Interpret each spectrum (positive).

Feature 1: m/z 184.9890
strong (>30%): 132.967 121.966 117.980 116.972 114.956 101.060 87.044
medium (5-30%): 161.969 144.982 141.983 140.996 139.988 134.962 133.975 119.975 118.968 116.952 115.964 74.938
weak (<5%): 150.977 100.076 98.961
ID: Likely inorganic or metal-containing ion. RT = 5.9 min

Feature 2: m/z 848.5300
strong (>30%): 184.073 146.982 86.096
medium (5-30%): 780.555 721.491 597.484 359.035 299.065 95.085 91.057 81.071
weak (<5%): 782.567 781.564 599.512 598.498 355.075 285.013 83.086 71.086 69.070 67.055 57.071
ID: Formula: undetermined. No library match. RT = 5.9 min

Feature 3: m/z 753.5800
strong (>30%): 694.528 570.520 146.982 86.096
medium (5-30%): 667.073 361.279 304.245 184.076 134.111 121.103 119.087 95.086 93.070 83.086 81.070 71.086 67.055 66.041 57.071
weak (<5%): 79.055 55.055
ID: Likely the lipid SM 36:1;O2 (C41H83N2O6P, [M+Na]+). RT = 5.9 min.
Fragment ions: m/z 184.076 C12H10NO+ | m/z 146.982 C2H5NaO4P+ | m/z 95.086 C7H11+ | m/z 93.070 C7H9+ | m/z 86.096 C5H12N+ | m/z 83.086 C6H11+ | m/z 81.070 C6H9+ | m/z 79.055 C6H7+ | m/z 71.086 C5H11+ | m/z 67.055 C5H7+ | m/z 57.071 C4H9+ | m/z 55.055 C4H7+

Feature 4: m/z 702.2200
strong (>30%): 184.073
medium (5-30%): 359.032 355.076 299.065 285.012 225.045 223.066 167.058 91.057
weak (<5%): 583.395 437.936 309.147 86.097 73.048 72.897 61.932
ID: Likely siloxane background ion. A better scan would help confirm this. RT = 5.9 min

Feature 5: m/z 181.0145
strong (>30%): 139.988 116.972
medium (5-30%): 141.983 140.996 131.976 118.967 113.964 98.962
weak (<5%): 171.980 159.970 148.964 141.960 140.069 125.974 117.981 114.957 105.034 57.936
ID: Likely inorganic or metal-containing ion. RT = 6.0 min

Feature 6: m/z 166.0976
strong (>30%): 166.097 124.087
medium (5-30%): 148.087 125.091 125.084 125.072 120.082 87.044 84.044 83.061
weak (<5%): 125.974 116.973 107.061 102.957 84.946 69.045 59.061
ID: C8H12N3O+; most likely C8H11N3O as [M+H]+. No structure assigned. RT = 6.0 min.
Fragment ions: m/z 166.097 C8H12N3O+ precursor | m/z 148.087 C8H10N3+ loss of H2O | m/z 125.072 C6H9N2O+ loss of C2H3N | m/z 124.087 C6H10N3+ loss of C2H2O | m/z 84.044 C4H6NO+ loss of C4H6N2 | m/z 83.061 C4H7N2+ loss of C4H5NO
Candidates for C8H11N3O [M+H]+, with the chance of each: N-(2,5-dimethylpyrimidin-4-yl)acetamide, CC(=O)Nc1nc(C)ncc1C (in silico): 9% | CC(=O)Nc1cnc(C)nc1C (in silico): 4% | CC(=O)Nc1nc(C)cnc1C (in silico): 4% | none of these: 83%

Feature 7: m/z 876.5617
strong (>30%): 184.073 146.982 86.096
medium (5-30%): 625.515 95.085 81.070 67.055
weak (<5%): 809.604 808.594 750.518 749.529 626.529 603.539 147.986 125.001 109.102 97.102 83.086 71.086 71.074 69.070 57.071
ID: Formula: undetermined. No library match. RT = 6.0 min

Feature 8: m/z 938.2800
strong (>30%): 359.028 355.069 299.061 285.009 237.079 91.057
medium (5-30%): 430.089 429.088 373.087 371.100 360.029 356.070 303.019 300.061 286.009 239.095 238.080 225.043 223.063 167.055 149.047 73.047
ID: Likely siloxane background ion. RT = 6.0 min

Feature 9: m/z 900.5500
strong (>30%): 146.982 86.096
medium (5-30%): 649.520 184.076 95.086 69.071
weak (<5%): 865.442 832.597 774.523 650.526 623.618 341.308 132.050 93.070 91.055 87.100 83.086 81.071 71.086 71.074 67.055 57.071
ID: Formula: undetermined. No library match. RT = 6.0 min

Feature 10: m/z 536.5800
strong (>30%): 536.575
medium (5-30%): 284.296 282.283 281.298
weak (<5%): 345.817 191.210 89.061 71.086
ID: Tentative composition C36H74NO+. A better scan would help confirm this. RT = 6.0 min

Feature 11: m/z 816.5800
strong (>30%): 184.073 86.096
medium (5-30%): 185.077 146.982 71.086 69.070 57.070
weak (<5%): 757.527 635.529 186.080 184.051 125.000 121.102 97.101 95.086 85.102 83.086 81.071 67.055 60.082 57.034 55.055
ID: Tentative composition C46H84NNaO7P+. Class: Glycerophospholipids. RT = 6.1 min.
Fragment ions: m/z 146.982 C2H5NaO4P+ | m/z 86.096 C5H12N+ | m/z 83.086 C6H11+ | m/z 71.086 C5H11+ | m/z 69.070 C5H9+ | m/z 57.070 C4H9+

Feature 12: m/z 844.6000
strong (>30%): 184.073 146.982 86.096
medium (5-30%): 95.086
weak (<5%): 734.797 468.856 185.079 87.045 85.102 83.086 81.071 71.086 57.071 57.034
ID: Formula: undetermined. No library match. RT = 6.1 min

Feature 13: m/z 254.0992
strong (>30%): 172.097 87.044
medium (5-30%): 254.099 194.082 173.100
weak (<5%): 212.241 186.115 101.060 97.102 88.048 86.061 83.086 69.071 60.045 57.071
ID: [M+Na]+ of C10H17NO5; best candidate, uncertain: 2-[acetyl(2-acetyloxyethyl)amino]ethyl acetate, CC(=O)OCCN(CCOC(C)=O)C(C)=O. Class: Carboxylic acids and derivatives. RT = 6.1 min.
Fragment ions: m/z 254.099 C10H17NNaO5+ precursor | m/z 194.082 C10H12NO3+ loss of H5NaO2 | m/z 172.097 C8H14NO3+ loss of C2H3NaO2 | m/z 87.044 C4H7O2+ loss of C6H10NNaO3 | m/z 86.061 C4H8NO+ loss of C6H9NaO4
Candidates for C10H17NO5 [M+Na]+, with the chance of each: 2-[acetyl(2-acetyloxyethyl)amino]ethyl acetate, CC(=O)OCCN(CCOC(C)=O)C(C)=O: 65% | none of these: 35%

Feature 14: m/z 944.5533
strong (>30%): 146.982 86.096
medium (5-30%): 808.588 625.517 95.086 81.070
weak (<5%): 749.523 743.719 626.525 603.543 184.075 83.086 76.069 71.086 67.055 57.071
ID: Formula: undetermined. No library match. RT = 6.1 min

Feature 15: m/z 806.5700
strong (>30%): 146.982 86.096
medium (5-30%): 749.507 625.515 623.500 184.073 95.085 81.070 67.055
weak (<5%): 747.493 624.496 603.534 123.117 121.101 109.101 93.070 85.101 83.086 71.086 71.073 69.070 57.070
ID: C44H82NNaO8P+; most likely C44H82NO8P as [M+Na]+. No structure assigned. Class: Glycerophospholipids. RT = 6.2 min.
Fragment ions: m/z 749.507 C41H75NaO8P+ loss of C3H7N | m/z 146.982 C2H5NaO4P+ | m/z 109.101 C8H13+ | m/z 95.085 C7H11+ | m/z 86.096 C5H12N+ | m/z 81.070 C6H9+ | m/z 71.086 C5H11+ | m/z 67.055 C5H7+ | m/z 57.070 C4H9+

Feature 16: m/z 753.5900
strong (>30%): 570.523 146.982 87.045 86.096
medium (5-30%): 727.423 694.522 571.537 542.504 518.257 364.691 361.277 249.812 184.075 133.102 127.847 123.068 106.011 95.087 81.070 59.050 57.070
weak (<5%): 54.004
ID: Likely the lipid SM 36:1;O2 (C41H83N2O6P, [M+Na]+). A better scan would help confirm this. RT = 6.2 min.
Fragment ions: m/z 184.075 C12H10NO+ | m/z 146.982 C2H5NaO4P+ | m/z 133.102 C10H13+ | m/z 95.087 C7H11+ | m/z 87.045 C4H7O2+ | m/z 86.096 C5H12N+ | m/z 81.070 C6H9+ | m/z 59.050 C3H7O+ | m/z 57.070 C4H9+

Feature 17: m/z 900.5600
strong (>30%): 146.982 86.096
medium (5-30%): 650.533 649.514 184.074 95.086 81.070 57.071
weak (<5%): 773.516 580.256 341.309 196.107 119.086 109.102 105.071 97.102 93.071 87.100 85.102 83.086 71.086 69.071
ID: Formula: undetermined. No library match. RT = 6.2 min

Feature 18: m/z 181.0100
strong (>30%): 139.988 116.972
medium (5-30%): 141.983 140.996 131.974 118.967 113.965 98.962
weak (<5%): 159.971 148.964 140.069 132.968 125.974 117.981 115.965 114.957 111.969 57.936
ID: Likely inorganic or metal-containing ion. RT = 6.2 min

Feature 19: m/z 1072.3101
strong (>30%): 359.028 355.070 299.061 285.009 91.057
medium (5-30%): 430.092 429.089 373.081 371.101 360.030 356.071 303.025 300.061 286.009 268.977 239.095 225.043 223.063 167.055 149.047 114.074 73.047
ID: Likely siloxane background ion. RT = 6.2 min

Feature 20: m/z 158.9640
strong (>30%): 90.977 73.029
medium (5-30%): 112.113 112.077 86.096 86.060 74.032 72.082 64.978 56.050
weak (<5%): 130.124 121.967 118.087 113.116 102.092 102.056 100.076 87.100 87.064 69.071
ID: Likely inorganic or metal-containing ion. A better scan would help confirm this. RT = 6.2 min

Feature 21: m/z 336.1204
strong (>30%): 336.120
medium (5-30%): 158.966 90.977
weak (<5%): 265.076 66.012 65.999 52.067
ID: Ion formula C18H19NNaO4+; adduct and structure open. Another ion of the same compound would help confirm this. RT = 6.2 min

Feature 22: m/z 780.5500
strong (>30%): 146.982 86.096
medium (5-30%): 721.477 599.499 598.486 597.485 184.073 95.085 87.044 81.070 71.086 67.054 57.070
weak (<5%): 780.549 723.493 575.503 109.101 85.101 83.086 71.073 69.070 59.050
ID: C42H80NNaO8P+; most likely C42H80NO8P as [M+Na]+. No structure assigned. Class: Glycerophospholipids. RT = 6.2 min.
Fragment ions: m/z 780.549 C42H80NNaO8P+ precursor | m/z 721.477 C39H71NaO8P+ loss of C3H9N | m/z 146.982 C2H5NaO4P+ | m/z 95.085 C7H11+ | m/z 87.044 C4H7O2+ | m/z 86.096 C5H12N+ | m/z 83.086 C6H11+ | m/z 81.070 C6H9+ | m/z 71.086 C5H11+ | m/z 67.054 C5H7+ | m/z 59.050 C3H7O+ | m/z 57.070 C4H9+

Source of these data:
Instrument: Q Exactive
Preparation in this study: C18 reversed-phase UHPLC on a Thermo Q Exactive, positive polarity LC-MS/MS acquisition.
Run type: standard
Method: C18 RP-UHPLC, positive mode, Q Exactive
Dataset: ONR HumanStudy
Repository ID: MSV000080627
